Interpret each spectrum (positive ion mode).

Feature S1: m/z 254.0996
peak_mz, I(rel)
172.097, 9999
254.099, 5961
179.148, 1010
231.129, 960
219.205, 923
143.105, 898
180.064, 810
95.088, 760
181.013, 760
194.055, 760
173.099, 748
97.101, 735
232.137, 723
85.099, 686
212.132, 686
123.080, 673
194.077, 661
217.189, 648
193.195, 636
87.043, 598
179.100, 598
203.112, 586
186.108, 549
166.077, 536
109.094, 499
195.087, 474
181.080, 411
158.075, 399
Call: By mass alone: 97.101 C7H13+, 87.043 C4H7O2+. Observed at 7.7 min.

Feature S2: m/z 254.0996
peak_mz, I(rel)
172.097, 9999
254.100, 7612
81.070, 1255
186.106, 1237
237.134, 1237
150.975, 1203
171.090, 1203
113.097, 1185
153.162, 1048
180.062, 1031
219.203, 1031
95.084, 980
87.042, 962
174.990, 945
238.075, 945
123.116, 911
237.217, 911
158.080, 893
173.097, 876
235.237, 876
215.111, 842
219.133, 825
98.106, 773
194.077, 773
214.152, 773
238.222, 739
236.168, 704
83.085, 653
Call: By mass alone: 113.097 C7H13O+, 83.085 C6H11+, 81.070 C6H9+. Observed at 8.1 min.

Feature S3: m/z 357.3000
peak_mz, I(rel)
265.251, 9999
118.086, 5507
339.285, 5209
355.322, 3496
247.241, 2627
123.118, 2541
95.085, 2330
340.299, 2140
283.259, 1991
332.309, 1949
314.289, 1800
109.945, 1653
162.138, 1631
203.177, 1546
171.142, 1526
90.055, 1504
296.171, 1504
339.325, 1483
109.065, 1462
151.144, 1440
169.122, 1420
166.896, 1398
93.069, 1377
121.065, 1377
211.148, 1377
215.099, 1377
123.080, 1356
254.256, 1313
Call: The ion is C21H41O4+. Some main peaks are unassigned, so the spectrum may be mixed. Observed at 7.6 min.

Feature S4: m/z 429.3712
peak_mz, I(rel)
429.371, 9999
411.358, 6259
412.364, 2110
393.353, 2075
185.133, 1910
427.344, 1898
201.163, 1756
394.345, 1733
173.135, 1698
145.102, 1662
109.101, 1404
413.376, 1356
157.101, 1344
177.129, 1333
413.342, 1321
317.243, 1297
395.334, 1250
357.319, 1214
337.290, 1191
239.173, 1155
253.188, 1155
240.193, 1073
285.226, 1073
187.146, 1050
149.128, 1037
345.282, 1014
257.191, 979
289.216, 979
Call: Precursor loses H2O to 411.358. Ion formula probably C29H49O2+. Observed at 7.8 min.

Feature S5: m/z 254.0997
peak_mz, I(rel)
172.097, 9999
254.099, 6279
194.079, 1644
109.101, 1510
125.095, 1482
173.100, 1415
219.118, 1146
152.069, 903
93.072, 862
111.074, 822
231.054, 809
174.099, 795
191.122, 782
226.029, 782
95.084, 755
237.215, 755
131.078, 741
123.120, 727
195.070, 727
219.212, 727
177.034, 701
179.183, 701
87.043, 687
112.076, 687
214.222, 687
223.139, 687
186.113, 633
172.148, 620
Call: Precursor loses C2H4O2 to 194.079. By mass alone: 172.097 C8H14NO3+, 87.043 C4H7O2+. Observed at 7.7 min.

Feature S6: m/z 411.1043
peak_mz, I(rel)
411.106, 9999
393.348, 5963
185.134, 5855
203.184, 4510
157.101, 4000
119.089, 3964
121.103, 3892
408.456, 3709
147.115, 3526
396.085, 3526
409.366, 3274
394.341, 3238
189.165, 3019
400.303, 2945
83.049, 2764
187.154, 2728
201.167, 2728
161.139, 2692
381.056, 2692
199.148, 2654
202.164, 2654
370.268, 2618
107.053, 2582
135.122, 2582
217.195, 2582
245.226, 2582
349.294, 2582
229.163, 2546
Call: Ion formula probably C20H20NaO8+. Some main peaks are unassigned, so the spectrum may be mixed. Observed at 7.8 min.

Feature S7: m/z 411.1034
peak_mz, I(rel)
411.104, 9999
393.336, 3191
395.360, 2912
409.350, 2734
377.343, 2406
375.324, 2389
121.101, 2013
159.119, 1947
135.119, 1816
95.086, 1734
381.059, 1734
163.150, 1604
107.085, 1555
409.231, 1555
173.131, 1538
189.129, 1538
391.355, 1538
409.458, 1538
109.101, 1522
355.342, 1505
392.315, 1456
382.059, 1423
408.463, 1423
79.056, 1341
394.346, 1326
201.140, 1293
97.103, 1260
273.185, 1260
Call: Ion formula probably C20H20NaO8+. This scan alone may not settle the call. Some main peaks are unassigned, so the spectrum may be mixed. Observed at 7.7 min.

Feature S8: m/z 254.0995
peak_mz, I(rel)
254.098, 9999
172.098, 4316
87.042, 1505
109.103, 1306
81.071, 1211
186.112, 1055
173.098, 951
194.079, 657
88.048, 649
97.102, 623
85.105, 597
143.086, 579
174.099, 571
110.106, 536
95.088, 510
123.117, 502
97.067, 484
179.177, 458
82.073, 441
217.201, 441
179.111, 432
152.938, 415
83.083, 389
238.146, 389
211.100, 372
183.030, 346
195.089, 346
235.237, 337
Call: Precursor loses C2H4O2 to 194.079. Ion formula probably C10H17NNaO5+. Observed at 8.1 min.

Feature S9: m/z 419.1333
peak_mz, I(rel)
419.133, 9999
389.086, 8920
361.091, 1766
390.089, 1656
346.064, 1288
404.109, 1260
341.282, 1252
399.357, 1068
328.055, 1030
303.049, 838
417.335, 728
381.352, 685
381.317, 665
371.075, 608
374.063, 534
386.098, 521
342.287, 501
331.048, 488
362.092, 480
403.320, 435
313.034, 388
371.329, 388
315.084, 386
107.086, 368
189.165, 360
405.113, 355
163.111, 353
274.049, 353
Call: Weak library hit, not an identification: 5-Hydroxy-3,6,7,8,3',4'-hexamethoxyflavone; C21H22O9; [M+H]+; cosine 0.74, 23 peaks. Observed at 7.9 min.

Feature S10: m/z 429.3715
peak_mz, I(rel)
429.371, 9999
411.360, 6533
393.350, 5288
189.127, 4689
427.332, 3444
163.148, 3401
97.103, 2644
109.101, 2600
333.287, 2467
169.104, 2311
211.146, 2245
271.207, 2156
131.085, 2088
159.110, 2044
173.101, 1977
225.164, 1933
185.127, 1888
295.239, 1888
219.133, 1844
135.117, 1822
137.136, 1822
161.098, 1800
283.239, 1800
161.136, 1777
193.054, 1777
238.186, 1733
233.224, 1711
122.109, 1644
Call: Precursor loses H2O to 411.360, 2 H2O to 393.350. The ion is C29H49O2+. Observed at 7.8 min.

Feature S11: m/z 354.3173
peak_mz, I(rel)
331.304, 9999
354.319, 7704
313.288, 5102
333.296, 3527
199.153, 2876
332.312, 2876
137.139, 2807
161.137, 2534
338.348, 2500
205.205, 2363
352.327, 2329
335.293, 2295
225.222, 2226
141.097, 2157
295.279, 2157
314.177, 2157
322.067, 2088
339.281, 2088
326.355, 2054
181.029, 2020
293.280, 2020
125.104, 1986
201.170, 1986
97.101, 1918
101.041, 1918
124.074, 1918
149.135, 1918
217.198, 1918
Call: By mass alone: 97.101 C7H13+. Observed at 7.8 min.

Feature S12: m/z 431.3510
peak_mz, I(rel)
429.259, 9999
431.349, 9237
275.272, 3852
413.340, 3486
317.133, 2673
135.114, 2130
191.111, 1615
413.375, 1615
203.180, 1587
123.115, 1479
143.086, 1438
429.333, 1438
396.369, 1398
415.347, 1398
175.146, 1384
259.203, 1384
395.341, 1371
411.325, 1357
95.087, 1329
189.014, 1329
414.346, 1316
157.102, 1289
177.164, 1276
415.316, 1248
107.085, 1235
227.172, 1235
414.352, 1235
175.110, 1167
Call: Precursor loses H2O to 413.340. Ion formula probably C28H47O3+. Observed at 7.7 min.

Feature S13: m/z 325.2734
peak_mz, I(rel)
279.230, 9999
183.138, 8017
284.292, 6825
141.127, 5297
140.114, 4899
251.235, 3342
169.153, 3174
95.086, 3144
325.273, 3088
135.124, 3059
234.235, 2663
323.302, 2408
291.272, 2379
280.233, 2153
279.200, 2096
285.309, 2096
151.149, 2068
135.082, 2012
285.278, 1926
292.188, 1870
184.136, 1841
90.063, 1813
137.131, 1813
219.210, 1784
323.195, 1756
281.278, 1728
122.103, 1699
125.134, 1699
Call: Precursor loses C2H6O to 279.230. Ion formula probably C20H37O3+. Observed at 7.8 min.

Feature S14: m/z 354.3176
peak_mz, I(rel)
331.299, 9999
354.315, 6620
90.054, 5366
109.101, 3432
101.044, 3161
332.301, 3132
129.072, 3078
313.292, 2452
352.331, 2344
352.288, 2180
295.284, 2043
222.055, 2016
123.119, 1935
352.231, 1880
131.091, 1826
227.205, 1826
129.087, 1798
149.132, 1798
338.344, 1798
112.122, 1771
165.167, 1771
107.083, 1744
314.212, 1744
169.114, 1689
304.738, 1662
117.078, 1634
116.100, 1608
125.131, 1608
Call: By mass alone: 125.131 C9H17+, 109.101 C8H13+, 90.054 C3H8NO2+. Observed at 7.8 min.

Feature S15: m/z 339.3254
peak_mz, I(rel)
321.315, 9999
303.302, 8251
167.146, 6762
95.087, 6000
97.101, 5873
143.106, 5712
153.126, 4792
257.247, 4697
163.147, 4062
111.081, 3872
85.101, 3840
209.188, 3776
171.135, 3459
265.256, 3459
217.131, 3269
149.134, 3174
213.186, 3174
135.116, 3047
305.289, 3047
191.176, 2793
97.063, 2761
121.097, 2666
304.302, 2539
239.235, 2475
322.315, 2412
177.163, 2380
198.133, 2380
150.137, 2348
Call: Precursor loses H2O to 321.315, 2 H2O to 303.302. The ion is C22H43O2+. This scan alone may not settle the call. Observed at 7.9 min.

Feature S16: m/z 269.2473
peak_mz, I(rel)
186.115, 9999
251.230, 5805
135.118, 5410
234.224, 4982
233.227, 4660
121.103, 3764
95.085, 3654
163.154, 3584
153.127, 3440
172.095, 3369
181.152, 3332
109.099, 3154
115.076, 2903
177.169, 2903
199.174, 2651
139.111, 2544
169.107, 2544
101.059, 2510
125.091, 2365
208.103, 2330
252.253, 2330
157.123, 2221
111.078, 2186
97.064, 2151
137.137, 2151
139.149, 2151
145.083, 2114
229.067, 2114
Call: Precursor loses 2 H2O to 233.227. Ion formula probably C17H33O2+. Some main peaks are unassigned, so the spectrum may be mixed. Observed at 7.7 min.

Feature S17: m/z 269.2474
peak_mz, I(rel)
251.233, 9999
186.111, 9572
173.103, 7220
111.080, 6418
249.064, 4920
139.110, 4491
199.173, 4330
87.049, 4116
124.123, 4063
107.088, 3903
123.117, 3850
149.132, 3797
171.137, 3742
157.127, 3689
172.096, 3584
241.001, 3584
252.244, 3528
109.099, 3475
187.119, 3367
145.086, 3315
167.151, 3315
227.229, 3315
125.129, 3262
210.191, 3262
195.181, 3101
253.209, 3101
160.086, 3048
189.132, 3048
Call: Ion formula probably C17H33O2+. Some main peaks are unassigned, so the spectrum may be mixed. Observed at 7.8 min.

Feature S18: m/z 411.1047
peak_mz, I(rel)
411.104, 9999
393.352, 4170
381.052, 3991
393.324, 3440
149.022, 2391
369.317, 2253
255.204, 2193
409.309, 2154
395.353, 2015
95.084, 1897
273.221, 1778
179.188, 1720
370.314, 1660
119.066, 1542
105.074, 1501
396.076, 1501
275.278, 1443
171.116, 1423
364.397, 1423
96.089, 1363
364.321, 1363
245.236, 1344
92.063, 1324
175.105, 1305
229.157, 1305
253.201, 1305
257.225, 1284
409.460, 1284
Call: Ion formula probably C20H20NaO8+. Some main peaks are unassigned, so the spectrum may be mixed. Observed at 7.7 min.

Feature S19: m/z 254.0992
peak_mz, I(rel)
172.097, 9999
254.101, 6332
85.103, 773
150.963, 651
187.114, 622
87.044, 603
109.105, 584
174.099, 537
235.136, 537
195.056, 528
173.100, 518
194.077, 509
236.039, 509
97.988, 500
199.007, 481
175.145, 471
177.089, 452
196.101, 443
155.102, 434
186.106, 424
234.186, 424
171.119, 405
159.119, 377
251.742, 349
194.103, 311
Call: Ion formula probably C10H17NNaO5+. Confidence 0.57. Observed at 8.0 min.
Ranked candidates for C10H17NO5 [M+Na]+: 0.38 2-[acetyl(2-acetyloxyethyl)amino]ethyl acetate, CC(=O)OCCN(CCOC(C)=O)C(C)=O; 0.62 not listed

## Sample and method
Source: Homo sapiens
MS platform: maXis
This injection: material: skin of right hand
Study: Amazon urbanization skin and environmental samples
